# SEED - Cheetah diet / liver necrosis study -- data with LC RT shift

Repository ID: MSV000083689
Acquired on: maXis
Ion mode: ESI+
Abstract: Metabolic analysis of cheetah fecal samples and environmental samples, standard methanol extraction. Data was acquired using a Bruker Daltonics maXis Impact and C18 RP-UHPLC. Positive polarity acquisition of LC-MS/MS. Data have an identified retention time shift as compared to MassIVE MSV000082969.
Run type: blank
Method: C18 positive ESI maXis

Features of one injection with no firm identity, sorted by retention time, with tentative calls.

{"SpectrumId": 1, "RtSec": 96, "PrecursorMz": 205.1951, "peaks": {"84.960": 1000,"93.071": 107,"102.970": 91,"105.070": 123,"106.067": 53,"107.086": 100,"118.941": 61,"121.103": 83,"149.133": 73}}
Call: Best ion formula, uncertain: C15H25+. Some main peaks are unassigned, so the spectrum may be mixed.

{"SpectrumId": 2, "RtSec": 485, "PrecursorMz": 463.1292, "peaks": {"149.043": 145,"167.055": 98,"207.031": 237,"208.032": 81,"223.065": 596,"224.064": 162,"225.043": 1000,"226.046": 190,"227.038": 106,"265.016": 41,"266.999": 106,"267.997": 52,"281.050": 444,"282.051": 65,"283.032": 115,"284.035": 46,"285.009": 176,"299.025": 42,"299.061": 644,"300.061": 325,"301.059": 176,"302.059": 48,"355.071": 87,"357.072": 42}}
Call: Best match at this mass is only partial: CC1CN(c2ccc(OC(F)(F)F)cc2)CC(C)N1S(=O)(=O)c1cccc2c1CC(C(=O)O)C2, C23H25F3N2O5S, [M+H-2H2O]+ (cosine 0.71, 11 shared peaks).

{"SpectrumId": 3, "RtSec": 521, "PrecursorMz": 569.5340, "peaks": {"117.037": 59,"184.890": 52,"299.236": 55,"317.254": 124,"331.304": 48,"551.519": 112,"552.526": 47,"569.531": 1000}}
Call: Likely inorganic or metal-containing ion. A better scan would help confirm this. Confidence 0.77.

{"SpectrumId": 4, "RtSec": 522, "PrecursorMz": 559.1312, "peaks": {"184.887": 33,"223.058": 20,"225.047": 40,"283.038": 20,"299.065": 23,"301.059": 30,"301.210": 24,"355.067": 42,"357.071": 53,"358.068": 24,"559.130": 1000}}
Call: Likely siloxane background ion. Confidence 0.95.

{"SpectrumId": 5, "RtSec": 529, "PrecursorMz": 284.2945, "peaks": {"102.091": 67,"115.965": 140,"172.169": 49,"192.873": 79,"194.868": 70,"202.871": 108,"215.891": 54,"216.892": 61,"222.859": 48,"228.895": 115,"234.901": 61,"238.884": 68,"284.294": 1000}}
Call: Best ion formula, uncertain: C18H38NO+.

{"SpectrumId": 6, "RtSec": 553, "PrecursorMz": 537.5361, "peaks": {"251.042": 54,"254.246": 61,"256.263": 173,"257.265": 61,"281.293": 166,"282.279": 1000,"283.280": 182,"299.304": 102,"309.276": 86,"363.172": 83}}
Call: [M+H]+ of C34H68N2O2; a weak lead is N-[2-(hexadecanoylamino)ethyl]hexadecanamide, CCCCCCCCCCCCCCCC(=O)NCCNC(=O)CCCCCCCCCCCCCCC or something close to it. Likely class: Fatty Acyls. A better scan would help confirm this. Confidence 0.65.
Peak assignments: 256.263 C16H34NO+; 282.279 C18H36NO+
Candidates for C34H68N2O2 [M+H]+, with the chance of each: N-[2-(hexadecanoylamino)ethyl]hexadecanamide, CCCCCCCCCCCCCCCC(=O)NCCNC(=O)CCCCCCCCCCCCCCC, p=65%; other, p=35%

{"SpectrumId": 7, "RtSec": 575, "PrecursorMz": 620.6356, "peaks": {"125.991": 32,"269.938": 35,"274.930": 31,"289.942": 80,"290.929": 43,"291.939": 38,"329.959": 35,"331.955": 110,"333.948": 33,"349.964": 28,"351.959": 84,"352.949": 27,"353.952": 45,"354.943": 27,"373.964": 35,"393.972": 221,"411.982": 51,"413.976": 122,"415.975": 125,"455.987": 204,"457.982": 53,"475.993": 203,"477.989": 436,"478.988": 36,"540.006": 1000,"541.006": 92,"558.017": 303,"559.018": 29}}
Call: Likely inorganic or metal-containing ion. Confidence 0.80.

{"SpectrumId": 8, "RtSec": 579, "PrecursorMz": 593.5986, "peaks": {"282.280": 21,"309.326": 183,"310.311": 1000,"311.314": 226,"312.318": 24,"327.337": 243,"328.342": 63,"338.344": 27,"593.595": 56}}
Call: [M+H]+ of C38H76N2O2; probably CCCCCCCCCCCCCCCCCC(=O)NCCNC(=O)CCCCCCCCCCCCCCCCC or a near isomer. Likely class: Fatty Acyls. Confidence 0.75.
Peak assignments: 309.326 C20H41N2+; 310.311 C20H40NO+; 327.337 C20H43N2O+; 593.595 C38H77N2O2+ precursor
Candidates for C38H76N2O2 [M+H]+, with the chance of each: CCCCCCCCCCCCCCCCCC(=O)NCCNC(=O)CCCCCCCCCCCCCCCCC, p=75%; other, p=25%

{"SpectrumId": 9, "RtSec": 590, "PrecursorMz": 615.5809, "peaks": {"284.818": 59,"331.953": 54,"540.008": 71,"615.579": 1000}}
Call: Ion formula C38H76N2NaO2+; adduct and structure open. Another ion of the same compound would help confirm this.

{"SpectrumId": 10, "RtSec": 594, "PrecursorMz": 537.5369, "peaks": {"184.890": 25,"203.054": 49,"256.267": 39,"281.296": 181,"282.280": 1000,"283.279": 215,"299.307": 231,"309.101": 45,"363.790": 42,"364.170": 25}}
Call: [M+H]+ of C34H68N2O2; a weak lead is N-[2-(hexadecanoylamino)ethyl]hexadecanamide, CCCCCCCCCCCCCCCC(=O)NCCNC(=O)CCCCCCCCCCCCCCC or something close to it. Likely class: Fatty Acyls. Confidence 0.67.
Peak assignments: 281.296 C18H37N2+; 282.280 C18H36NO+; 299.307 C18H39N2O+
Candidates for C34H68N2O2 [M+H]+, with the chance of each: N-[2-(hexadecanoylamino)ethyl]hexadecanamide, CCCCCCCCCCCCCCCC(=O)NCCNC(=O)CCCCCCCCCCCCCCC, p=67%; other, p=33%

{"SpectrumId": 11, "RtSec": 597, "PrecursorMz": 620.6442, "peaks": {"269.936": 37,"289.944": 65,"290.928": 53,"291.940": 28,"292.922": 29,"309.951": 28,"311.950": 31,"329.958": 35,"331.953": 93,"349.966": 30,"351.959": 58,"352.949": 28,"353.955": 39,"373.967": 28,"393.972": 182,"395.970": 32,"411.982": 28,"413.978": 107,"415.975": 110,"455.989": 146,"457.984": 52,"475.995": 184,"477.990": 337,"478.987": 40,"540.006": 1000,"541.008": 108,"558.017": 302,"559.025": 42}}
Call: Likely inorganic or metal-containing ion. A better scan would help confirm this. Confidence 0.76.

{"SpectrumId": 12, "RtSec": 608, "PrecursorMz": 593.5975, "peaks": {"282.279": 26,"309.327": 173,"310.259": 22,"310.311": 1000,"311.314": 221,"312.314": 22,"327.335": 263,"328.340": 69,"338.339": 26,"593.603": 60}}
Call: Best ion formula, uncertain: C38H77N2O2+. The call may need more than this one scan. Confidence 0.77.
Peak assignments: 309.327 C20H41N2+; 310.311 C20H40NO+; 593.603 C38H77N2O2+ precursor
Candidates for C38H76N2O2 [M+H]+, with the chance of each: CCCCCCCCCCCCCCCCCC(=O)NCCNC(=O)CCCCCCCCCCCCCCCCC, p=52%; N-(2-aminoethyl)-N-octadecanoyloctadecanamide, CCCCCCCCCCCCCCCCCC(=O)N(CCN)C(=O)CCCCCCCCCCCCCCCCC, p=3%; other, p=45%

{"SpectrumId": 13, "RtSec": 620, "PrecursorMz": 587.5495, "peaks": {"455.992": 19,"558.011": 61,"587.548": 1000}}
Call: Ion formula C36H72N2NaO2+; adduct and structure open. Another ion of the same compound would help confirm this.

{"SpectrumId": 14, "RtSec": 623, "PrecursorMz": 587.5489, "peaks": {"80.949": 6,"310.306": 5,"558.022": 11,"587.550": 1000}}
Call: Ion formula C36H72N2NaO2+; adduct and structure open. Another ion of the same compound would help confirm this.

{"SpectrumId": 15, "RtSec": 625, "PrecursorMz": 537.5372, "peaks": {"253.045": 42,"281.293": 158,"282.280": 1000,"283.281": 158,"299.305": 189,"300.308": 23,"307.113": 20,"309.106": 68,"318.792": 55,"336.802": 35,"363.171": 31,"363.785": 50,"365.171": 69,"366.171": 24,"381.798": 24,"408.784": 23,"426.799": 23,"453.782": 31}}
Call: [M+H]+ of C34H68N2O2; a weak lead is N-[2-(hexadecanoylamino)ethyl]hexadecanamide, CCCCCCCCCCCCCCCC(=O)NCCNC(=O)CCCCCCCCCCCCCCC or something close to it. A better scan would help confirm this. Confidence 0.54.
Peak assignments: 282.280 C18H36NO+; 299.305 C18H39N2O+
Candidates for C34H68N2O2 [M+H]+, with the chance of each: N-[2-(hexadecanoylamino)ethyl]hexadecanamide, CCCCCCCCCCCCCCCC(=O)NCCNC(=O)CCCCCCCCCCCCCCC, p=54%; other, p=46%

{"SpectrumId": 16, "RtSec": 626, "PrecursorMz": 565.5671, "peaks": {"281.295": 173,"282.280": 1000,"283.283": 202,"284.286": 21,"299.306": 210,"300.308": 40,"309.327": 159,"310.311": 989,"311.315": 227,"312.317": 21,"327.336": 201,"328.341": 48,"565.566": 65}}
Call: [M+H]+ of C36H72N2O2; probably N-[2-(hexadecanoylamino)ethyl]octadecanamide, CCCCCCCCCCCCCCCCCC(=O)NCCNC(=O)CCCCCCCCCCCCCCC or a near isomer. Likely class: Fatty Acyls. Confidence 0.73.
Peak assignments: 281.295 C18H37N2+; 282.280 C18H36NO+; 299.306 C18H39N2O+; 309.327 C20H41N2+; 310.311 C20H40NO+; 327.336 C20H43N2O+; 565.566 C36H73N2O2+ precursor
Candidates for C36H72N2O2 [M+H]+, with the chance of each: N-[2-(hexadecanoylamino)ethyl]octadecanamide, CCCCCCCCCCCCCCCCCC(=O)NCCNC(=O)CCCCCCCCCCCCCCC, p=73%; other, p=27%

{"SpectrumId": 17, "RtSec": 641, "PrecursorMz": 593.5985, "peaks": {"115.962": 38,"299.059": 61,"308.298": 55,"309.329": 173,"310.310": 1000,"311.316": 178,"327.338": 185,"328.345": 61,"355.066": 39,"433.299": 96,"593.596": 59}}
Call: [M+H]+ of C38H76N2O2; probably CCCCCCCCCCCCCCCCCC(=O)NCCNC(=O)CCCCCCCCCCCCCCCCC or a near isomer. Likely class: Fatty Acyls. Confidence 0.74.
Peak assignments: 310.310 C20H40NO+; 327.338 C20H43N2O+; 593.596 C38H77N2O2+ precursor
Candidates for C38H76N2O2 [M+H]+, with the chance of each: CCCCCCCCCCCCCCCCCC(=O)NCCNC(=O)CCCCCCCCCCCCCCCCC, p=74%; other, p=26%

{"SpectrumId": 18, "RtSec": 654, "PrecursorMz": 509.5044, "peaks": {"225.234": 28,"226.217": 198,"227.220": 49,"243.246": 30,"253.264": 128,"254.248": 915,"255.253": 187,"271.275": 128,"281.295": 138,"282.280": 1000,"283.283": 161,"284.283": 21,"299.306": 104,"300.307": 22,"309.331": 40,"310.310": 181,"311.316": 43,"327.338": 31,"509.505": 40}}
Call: [M+H]+ of C32H64N2O2; a weak lead is N-[2-(tetradecanoylamino)ethyl]hexadecanamide, CCCCCCCCCCCCCCCC(=O)NCCNC(=O)CCCCCCCCCCCCC or something close to it. Likely class: Fatty Acyls. Confidence 0.50.
Peak assignments: 226.217 C14H28NO+; 253.264 C16H33N2+; 254.248 C16H32NO+; 271.275 C16H35N2O+; 281.295 C18H37N2+; 282.280 C18H36NO+; 299.306 C18H39N2O+; 310.310 C20H40NO+; 509.505 C32H65N2O2+ precursor
Candidates for C32H64N2O2 [M+H]+, with the chance of each: N-[2-(tetradecanoylamino)ethyl]hexadecanamide, CCCCCCCCCCCCCCCC(=O)NCCNC(=O)CCCCCCCCCCCCC, p=50%; other, p=50%

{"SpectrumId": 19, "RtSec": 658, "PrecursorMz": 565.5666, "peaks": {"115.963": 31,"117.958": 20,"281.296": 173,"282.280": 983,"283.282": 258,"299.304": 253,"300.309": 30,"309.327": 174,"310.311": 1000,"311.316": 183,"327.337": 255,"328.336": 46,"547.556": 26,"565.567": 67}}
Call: [M+H]+ of C36H72N2O2; probably N-[2-(hexadecanoylamino)ethyl]octadecanamide, CCCCCCCCCCCCCCCCCC(=O)NCCNC(=O)CCCCCCCCCCCCCCC or a near isomer. Likely class: Fatty Acyls. Confidence 0.73.
Peak assignments: 281.296 C18H37N2+; 282.280 C18H36NO+; 299.304 C18H39N2O+; 309.327 C20H41N2+; 310.311 C20H40NO+; 327.337 C20H43N2O+; 565.567 C36H73N2O2+ precursor
Candidates for C36H72N2O2 [M+H]+, with the chance of each: N-[2-(hexadecanoylamino)ethyl]octadecanamide, CCCCCCCCCCCCCCCCCC(=O)NCCNC(=O)CCCCCCCCCCCCCCC, p=73%; other, p=27%
